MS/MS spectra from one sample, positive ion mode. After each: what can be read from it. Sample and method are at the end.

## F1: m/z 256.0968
strong (>30%): 182.0965 [C13H12N+ loss of C2H2O3] 228.1017 [C14H14NO2+ loss of CO] 210.0913 [C14H12NO+ loss of CH2O2]
medium (5-30%): 238.0857 256.0970 [C15H14NO3+ (precursor)] 165.0703 [C13H9+ loss of C2H5NO3] 222.0183 170.0966 [C12H12N+ loss of C3H2O3] 180.0802 228.1260
weak (<5%): 167.0730 115.0547 [C9H7+] 181.0884 103.0551 250.8958 142.0511 60.0145 133.0645
Assignment: Likely formula C15H13NO3 ([M+H]+, ion C15H14NO3+). (p = 0.79). Eluted at 3.4 min.
Chance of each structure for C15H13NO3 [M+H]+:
- O=Cc1ccc2n1C(Cc1ccccc1)C(=O)OC2: 0.31
- not listed: 0.69

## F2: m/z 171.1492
strong (>30%): 89.0714 [C3H9N2O+ loss of C6H10] 72.0450 [C3H6NO+ loss of C6H13N] 171.1492 [C9H19N2O+ (precursor)]
medium (5-30%): 83.0861 [C6H11+ loss of C3H8N2O] 100.1125 [C6H14N+ loss of C3H5NO] 55.0550 [C4H7+]
weak (<5%): 148.9774 143.0848 115.0544 142.1469 128.0618 127.0400
Assignment: Likely formula C9H18N2O ([M+H]+, ion C9H19N2O+). (p = 0.90). Eluted at 3.6 min.
Chance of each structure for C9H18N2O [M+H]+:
- 3-Cyclohexyl-1,1-dimethylurea, CN(C)C(=O)NC1CCCCC1: 0.28
- not listed: 0.72

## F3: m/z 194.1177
strong (>30%): 194.1174 [C11H16NO2+ (precursor)] 138.0550 [C7H8NO2+ loss of C4H8] 148.1119 [C10H14N+ loss of CH2O2] 136.1121 [C9H14N+ loss of C2H2O2]
medium (5-30%): 94.0655 [C6H8N+] 69.0705 [C5H9+] 80.0500 [C5H6N+] 82.0655 [C5H8N+] 110.0604 [C6H8NO+ loss of C5H8O] 176.0703 126.0549 [C6H8NO2+ loss of C5H8] 68.0501 [C4H6N+] 176.1070 [C11H14NO+ loss of H2O] 146.0961 [C10H12N+ loss of CH4O2] 108.0445 [C6H6NO+ loss of C5H10O] 134.0596 [C8H8NO+ loss of C3H8O]
weak (<5%): 149.0600 [C9H9O2+ loss of C2H7N] 134.0962 [C9H12N+ loss of C2H4O2]
Assignment: Likely formula C11H15NO2 ([M+H]+, ion C11H16NO2+). (p = 0.88). Eluted at 3.4 min.

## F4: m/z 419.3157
strong (>30%): 71.0861 [C5H11+] 149.0233 [C8H5O3+] 57.0706 [C4H9+] 85.1017 [C6H13+]
medium (5-30%): 74.0969 224.2749
weak (<5%): 196.0479 61.9801
Assignment: Likely formula C26H42O4 ([M+H]+, ion C26H43O4+). Class: Benzene and substituted derivatives. (p = 0.97). Eluted at 3.5 min.
Chance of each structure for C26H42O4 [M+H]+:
- Diisononyl phthalate, CC(C)CCCCCCOC(=O)c1ccccc1C(=O)OCCCCCCC(C)C: 0.30
- Bis(3,5,5-trimethylhexyl) phthalate, CC(CCOC(=O)c1ccccc1C(=O)OCCC(C)CC(C)(C)C)CC(C)(C)C: 0.05
- bis(2,4-dimethylheptyl) benzene-1,2-dicarboxylate, CCCC(C)CC(C)COC(=O)c1ccccc1C(=O)OCC(C)CC(C)CCC: 0.03
- not listed: 0.62

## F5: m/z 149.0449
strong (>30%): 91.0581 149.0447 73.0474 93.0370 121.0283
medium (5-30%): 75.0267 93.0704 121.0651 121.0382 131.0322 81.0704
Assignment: Ion formula probably C5H9O5+. A better scan would help confirm this. Some main peaks are unassigned, so the spectrum may be mixed. Eluted at 3.4 min.

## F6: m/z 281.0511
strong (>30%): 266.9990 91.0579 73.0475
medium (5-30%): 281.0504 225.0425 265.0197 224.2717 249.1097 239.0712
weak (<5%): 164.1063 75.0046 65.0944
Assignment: Likely siloxane background ion. (p = 0.95). Eluted at 3.3 min.

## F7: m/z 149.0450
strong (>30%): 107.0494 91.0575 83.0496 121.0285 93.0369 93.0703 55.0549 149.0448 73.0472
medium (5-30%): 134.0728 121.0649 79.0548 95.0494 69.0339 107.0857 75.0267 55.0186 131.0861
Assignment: Ion formula probably C5H9O5+. Some main peaks are unassigned, so the spectrum may be mixed. Eluted at 3.5 min.

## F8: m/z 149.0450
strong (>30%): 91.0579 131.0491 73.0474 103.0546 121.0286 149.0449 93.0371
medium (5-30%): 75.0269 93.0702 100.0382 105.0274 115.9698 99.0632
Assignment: Ion formula probably C5H9O5+. A better scan would help confirm this. Some main peaks are unassigned, so the spectrum may be mixed. Eluted at 3.4 min.

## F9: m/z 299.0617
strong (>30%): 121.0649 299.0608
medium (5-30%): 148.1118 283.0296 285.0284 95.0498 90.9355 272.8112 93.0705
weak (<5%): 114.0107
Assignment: Candidate ion formulas, none certain: C13H16ClN2O2S+ 0.15; C10H11N4O7+ 0.11. Fragments with one fitting formula: 95.0498 C6H7O+, 93.0705 C7H9+. Eluted at 3.4 min.

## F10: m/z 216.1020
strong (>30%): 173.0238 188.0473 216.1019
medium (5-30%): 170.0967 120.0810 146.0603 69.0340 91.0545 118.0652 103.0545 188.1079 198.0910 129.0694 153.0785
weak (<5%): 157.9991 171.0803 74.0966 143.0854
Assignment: Ion formula probably C13H14NO2+. Eluted at 3.5 min.

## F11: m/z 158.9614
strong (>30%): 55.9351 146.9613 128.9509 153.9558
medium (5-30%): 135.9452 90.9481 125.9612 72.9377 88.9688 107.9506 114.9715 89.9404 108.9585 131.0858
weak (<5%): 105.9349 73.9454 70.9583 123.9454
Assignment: Likely inorganic or metal-containing ion. (p = 0.80). Eluted at 3.5 min.

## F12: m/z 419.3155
strong (>30%): 149.0234 [C8H5O3+] 71.0861 [C5H11+] 57.0706 [C4H9+] 85.1016 [C6H13+]
medium (5-30%): 74.0971
weak (<5%): 356.2268 324.2532 72.0812 73.0292
Assignment: Likely formula C26H42O4 ([M+H]+, ion C26H43O4+). (p = 0.98). Eluted at 3.3 min.
Chance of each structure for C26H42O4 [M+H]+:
- Diisononyl phthalate, CC(C)CCCCCCOC(=O)c1ccccc1C(=O)OCCCCCCC(C)C: 0.30
- Bis(3,5,5-trimethylhexyl) phthalate, CC(CCOC(=O)c1ccccc1C(=O)OCCC(C)CC(C)(C)C)CC(C)(C)C: 0.05
- bis(2,4-dimethylheptyl) benzene-1,2-dicarboxylate, CCCC(C)CC(C)COC(=O)c1ccccc1C(=O)OCC(C)CC(C)CCC: 0.03
- not listed: 0.62

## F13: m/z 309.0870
strong (>30%): 263.0814 [C16H11N2O2+ loss of CH2O2] 309.0868 [C17H13N2O4+ (precursor)] 281.0919 [C16H13N2O3+ loss of CO]
medium (5-30%): 206.0841
weak (<5%): 235.0872 207.0922 205.0761 123.0805 234.0784
Assignment: [M+H]+ of C17H12N2O4, probably Flazin, O=C(O)c1cc2c([nH]c3ccccc32)c(-c2ccc(CO)o2)n1. (p = 0.76). Eluted at 3.5 min.
Chance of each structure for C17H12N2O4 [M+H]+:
- Flazin, O=C(O)c1cc2c([nH]c3ccccc32)c(-c2ccc(CO)o2)n1: 0.76
- not listed: 0.24

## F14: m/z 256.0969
strong (>30%): 182.0963 [C13H12N+ loss of C2H2O3] 228.1017 [C14H14NO2+ loss of CO] 210.0908
medium (5-30%): 165.0697 [C13H9+ loss of C2H5NO3] 256.0966 [C15H14NO3+ (precursor)] 228.0762 210.1126 180.0811 [C13H10N+ loss of C2H4O3] 229.0590 238.0847
weak (<5%): 142.0500 154.0506 196.0762 168.0802 155.0847 218.1956 208.1934 102.8511
Assignment: Likely formula C15H13NO3 ([M+H]+, ion C15H14NO3+). (p = 0.79). Eluted at 3.5 min.
Chance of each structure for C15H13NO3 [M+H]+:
- O=Cc1ccc2n1C(Cc1ccccc1)C(=O)OC2: 0.31
- not listed: 0.69

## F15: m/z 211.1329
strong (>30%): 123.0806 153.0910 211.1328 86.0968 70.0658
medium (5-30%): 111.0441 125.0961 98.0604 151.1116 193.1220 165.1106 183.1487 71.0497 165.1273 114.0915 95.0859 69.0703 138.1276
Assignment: Neutral losses: C2H4O2 to 151.1116. Fragments with one fitting formula: 165.1273 C11H17O+, 151.1116 C10H15O+, 138.1276 C9H16N+, 125.0961 C8H13O+, 123.0806 C8H11O+, 111.0441 C6H7O2+, 95.0859 C7H11+, 86.0968 C5H12N+, 71.0497 C4H7O+, 69.0703 C5H9+. Often a marker: 86.0968 (leucine or isoleucine immonium); isomers are possible. Eluted at 3.4 min.

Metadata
Organisms in the study include: Botrytis cinerea, Bacillus subtilis
Mass spectrometer: Q Exactive HF
Preparation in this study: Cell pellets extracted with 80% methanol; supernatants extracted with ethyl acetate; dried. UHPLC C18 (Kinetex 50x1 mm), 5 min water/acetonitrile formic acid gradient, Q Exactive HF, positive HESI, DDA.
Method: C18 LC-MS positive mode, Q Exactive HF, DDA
Title: Botrytis-Bacillus - Interaction
Repository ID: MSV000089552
